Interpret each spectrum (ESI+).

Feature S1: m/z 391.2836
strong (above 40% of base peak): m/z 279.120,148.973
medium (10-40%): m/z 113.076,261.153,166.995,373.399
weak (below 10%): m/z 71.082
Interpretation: Best ion formula, uncertain: C24H39O4+. A better scan would help confirm this. Some main peaks are unassigned, so the spectrum may be mixed. Observed at 48.6 min.

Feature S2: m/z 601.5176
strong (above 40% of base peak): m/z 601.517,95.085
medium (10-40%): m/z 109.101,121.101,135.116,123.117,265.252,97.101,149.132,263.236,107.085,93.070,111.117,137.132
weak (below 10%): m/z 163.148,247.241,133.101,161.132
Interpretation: Ion C39H69O4+, likely [M+H-H2O]+ of C39H70O5; structure open. Estimated probability 0.84. Observed at 48.7 min.
Assigned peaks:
93.070 C7H9+
95.085 C7H11+
97.101 C7H13+
107.085 C8H11+
109.101 C8H13+
111.117 C8H15+
121.101 C9H13+
123.117 C9H15+
133.101 C10H13+
135.116 C10H15+
137.132 C10H17+
149.132 C11H17+
161.132 C12H17+
163.148 C12H19+
247.241 C18H31+
263.236 C18H31O+
265.252 C18H33O+
601.517 precursor

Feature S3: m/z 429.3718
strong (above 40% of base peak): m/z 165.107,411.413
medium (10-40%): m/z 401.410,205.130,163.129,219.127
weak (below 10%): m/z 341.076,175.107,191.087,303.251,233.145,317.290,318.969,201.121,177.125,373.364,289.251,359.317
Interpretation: The ion is C29H49O2+. A better scan would help confirm this. Some main peaks are unassigned, so the spectrum may be mixed. Observed at 48.7 min.

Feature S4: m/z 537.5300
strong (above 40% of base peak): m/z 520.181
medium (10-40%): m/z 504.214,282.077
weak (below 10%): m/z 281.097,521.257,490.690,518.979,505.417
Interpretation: Best ion formula, uncertain: C34H69N2O2+. A better scan would help confirm this. Observed at 49.5 min.

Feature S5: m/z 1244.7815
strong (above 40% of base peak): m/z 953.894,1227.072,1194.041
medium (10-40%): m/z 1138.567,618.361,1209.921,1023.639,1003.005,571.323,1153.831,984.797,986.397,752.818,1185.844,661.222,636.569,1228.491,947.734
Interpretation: Best ion formula, uncertain: C60H114N3O23+. This ion alone may not settle the call. Some main peaks are unassigned, so the spectrum may be mixed. Observed at 49.8 min.

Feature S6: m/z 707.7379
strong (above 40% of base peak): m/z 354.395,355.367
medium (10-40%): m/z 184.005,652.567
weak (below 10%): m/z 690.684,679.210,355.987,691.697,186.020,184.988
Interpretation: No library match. Ranked ion formulas (unconfirmed): C46H95N2O2+, score 0.19. Observed at 50.3 min.

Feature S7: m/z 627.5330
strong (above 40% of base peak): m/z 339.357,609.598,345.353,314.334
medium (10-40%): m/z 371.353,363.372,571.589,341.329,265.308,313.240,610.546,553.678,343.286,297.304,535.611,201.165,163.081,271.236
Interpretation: The ion is C41H71O4+. A better scan would help confirm this. Observed at 50.9 min.

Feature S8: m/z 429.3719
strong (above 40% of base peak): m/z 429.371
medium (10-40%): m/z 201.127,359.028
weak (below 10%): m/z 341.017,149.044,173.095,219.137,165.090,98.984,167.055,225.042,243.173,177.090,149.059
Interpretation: Reads as siloxane background ion. Estimated probability 0.95. Observed at 51.4 min.

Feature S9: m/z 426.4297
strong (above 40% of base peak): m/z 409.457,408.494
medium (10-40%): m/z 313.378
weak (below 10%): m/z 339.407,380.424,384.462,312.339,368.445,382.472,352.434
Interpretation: The ion is C27H56NO2+. A better scan would help confirm this. Some main peaks are unassigned, so the spectrum may be mixed. Observed at 51.5 min.

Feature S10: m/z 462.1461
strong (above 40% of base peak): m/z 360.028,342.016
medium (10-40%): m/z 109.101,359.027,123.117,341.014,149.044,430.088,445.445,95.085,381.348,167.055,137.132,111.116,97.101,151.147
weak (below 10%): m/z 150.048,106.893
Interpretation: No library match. No formula scored well. By mass alone: 137.132 C10H17+, 123.117 C9H15+, 111.116 C8H15+, 109.101 C8H13+, 97.101 C7H13+, 95.085 C7H11+. Observed at 51.6 min.

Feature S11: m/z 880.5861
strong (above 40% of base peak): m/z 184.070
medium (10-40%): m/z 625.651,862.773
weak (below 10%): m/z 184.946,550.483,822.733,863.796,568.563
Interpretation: Best ion formula, uncertain: C52H83NO8P+. Observed at 52.2 min.

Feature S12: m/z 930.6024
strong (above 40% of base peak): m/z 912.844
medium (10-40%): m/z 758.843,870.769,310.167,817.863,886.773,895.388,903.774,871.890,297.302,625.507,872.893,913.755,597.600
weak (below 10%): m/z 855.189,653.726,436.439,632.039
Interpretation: Best ion formula, uncertain: C49H89NO13P+. This ion alone may not settle the call. Some main peaks are unassigned, so the spectrum may be mixed. Observed at 52.6 min.

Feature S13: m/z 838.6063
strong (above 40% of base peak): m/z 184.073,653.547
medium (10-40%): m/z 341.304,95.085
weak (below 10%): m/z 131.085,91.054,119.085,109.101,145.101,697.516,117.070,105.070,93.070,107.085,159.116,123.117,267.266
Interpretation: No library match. No formula scored well. By mass alone: 131.085 C10H11+, 119.085 C9H11+, 109.101 C8H13+, 95.085 C7H11+, 91.054 C7H7+. Observed at 52.8 min.

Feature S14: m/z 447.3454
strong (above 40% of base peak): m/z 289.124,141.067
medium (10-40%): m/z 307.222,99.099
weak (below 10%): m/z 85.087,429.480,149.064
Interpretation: Best ion formula, uncertain: C28H47O4+. Some main peaks are unassigned, so the spectrum may be mixed. Observed at 52.9 min.

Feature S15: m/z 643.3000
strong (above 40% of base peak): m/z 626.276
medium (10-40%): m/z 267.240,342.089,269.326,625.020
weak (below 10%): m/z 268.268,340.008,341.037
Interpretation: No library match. Ranked ion formulas (unconfirmed): C25H47N4O15+, score 0.35; C28H48N2NaO13+, score 0.30; C37H43N2O8+, score 0.24. Neutral losses: NH3 to 626.276. Observed at 54.3 min.

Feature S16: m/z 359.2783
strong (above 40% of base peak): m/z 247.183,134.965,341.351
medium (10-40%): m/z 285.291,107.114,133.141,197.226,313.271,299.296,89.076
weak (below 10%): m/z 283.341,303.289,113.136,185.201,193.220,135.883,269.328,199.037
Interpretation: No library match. No formula scored well. Neutral losses: CH2O2 to 313.271, C6H10O5 to 197.226. Observed at 54.7 min.

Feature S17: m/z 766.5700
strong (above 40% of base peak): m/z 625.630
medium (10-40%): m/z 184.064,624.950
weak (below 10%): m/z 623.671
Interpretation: Best ion formula, uncertain: C44H81NO7P+. A better scan would help confirm this. Some main peaks are unassigned, so the spectrum may be mixed. Observed at 54.7 min.

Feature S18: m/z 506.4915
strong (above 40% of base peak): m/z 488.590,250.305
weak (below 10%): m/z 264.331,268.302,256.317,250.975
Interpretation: The ion is C33H64NO2+. A better scan would help confirm this. Some main peaks are unassigned, so the spectrum may be mixed. Observed at 55.6 min.

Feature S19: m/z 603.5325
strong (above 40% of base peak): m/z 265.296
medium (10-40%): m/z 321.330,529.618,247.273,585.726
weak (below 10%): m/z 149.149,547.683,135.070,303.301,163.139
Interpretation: The ion is C39H71O4+. A better scan would help confirm this. Observed at 57.5 min.

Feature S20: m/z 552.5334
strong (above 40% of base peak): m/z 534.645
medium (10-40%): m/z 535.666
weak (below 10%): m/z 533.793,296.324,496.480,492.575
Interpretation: Best ion formula, uncertain: C35H70NO3+. A better scan would help confirm this. Observed at 58.5 min.

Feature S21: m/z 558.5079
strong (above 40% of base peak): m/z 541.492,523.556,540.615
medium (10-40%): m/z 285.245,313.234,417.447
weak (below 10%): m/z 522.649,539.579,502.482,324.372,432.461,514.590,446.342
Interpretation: Best ion formula, uncertain: C33H68NO5+. Observed at 59.3 min.

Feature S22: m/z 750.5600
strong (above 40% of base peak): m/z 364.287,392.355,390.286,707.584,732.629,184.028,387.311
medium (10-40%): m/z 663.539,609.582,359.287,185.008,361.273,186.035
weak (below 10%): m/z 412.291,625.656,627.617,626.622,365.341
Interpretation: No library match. Ranked ion formulas (unconfirmed): C40H81NO9P+, score 0.31. Observed at 59.5 min.

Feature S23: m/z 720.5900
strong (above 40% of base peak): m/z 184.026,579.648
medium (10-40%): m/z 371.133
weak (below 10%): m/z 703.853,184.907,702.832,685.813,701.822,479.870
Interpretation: Best ion formula, uncertain: C40H83NO7P+. Some main peaks are unassigned, so the spectrum may be mixed. Observed at 60.7 min.

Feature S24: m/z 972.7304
strong (above 40% of base peak): m/z 264.268,184.073
medium (10-40%): m/z 282.278,630.618
weak (below 10%): m/z 252.270,605.544,855.603,612.612,225.019,203.237,474.757,495.233,106.893,486.276,172.060,169.817
Interpretation: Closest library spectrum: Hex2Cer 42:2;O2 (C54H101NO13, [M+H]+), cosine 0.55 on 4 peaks; too weak to name it. No formula scored well. Observed at 60.8 min.

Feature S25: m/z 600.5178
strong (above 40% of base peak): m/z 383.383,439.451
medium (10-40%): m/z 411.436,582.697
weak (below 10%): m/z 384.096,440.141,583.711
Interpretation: The ion is C35H70NO6+. A better scan would help confirm this. Some main peaks are unassigned, so the spectrum may be mixed. Observed at 60.8 min.

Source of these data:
Sample origin: Homo sapiens
Mass spectrometer: LTQ Orbitrap Velos
Study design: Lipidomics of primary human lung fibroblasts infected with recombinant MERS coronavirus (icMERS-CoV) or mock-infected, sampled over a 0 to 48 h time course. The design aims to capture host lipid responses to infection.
Treatment: icMERS-CoV infection
Material: primary lung fibroblasts
Time: 24 h
Method: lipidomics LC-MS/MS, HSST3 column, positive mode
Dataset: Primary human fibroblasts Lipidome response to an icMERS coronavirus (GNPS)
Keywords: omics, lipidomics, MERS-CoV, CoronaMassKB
